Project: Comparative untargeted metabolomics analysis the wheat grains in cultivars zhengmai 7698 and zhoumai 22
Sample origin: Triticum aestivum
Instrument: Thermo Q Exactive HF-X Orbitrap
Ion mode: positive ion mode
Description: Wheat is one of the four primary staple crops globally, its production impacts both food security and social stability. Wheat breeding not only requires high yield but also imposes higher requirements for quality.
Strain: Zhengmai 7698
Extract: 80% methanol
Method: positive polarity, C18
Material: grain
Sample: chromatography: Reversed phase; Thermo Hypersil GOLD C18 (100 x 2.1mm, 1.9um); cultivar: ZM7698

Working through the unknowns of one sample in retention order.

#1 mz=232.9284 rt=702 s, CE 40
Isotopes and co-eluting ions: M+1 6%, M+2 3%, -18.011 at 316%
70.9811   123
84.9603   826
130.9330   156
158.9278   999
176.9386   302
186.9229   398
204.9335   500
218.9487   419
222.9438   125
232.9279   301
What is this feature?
Reads as inorganic or metal-containing ion. (p = 0.80)

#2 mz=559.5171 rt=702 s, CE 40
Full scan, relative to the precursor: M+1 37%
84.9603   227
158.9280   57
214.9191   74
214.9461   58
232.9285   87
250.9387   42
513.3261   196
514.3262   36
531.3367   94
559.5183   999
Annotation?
Reads as inorganic or metal-containing ion. (p = 0.80)

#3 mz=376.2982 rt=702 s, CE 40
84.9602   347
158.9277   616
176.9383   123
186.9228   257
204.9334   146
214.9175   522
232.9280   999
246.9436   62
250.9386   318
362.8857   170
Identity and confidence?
Best ion formula, uncertain: C22H43KNO+. This ion alone may not settle the call. Some main peaks are unassigned, so the spectrum may be mixed. The spectrum may be mixed.

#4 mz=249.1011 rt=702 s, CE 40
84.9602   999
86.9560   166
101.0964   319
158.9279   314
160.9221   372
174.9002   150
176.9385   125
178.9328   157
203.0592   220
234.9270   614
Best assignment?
Reads as inorganic or metal-containing ion. (p = 0.80) The spectrum may be mixed.

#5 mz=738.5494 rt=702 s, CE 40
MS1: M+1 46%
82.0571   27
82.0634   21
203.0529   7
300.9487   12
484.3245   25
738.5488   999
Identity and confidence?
Best ion formula, uncertain: C40H77NNaO9+. This scan alone may not settle the call. (p = 0.82).
Peak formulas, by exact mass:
82.0634: C3H9NNa+
203.0529: C6H12NaO6+
484.3245: C24H47NNaO7+
738.5488: precursor

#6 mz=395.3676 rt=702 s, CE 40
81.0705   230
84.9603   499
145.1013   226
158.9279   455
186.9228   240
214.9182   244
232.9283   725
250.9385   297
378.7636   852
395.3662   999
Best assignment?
Best ion formula, uncertain: C29H47+. The call may need more than this one scan. Some main peaks are unassigned, so the spectrum may be mixed. The spectrum may be mixed.

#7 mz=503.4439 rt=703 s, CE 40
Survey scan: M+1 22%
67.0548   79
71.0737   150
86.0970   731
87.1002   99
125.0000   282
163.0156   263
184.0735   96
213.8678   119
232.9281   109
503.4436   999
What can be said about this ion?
Small ions: 86.0970 C5H12N+, 67.0548 C5H7+.

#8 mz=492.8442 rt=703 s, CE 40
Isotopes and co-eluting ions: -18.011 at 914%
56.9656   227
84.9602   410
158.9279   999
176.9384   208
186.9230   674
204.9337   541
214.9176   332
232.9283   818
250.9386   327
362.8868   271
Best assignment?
Reads as inorganic or metal-containing ion. (p = 0.80)
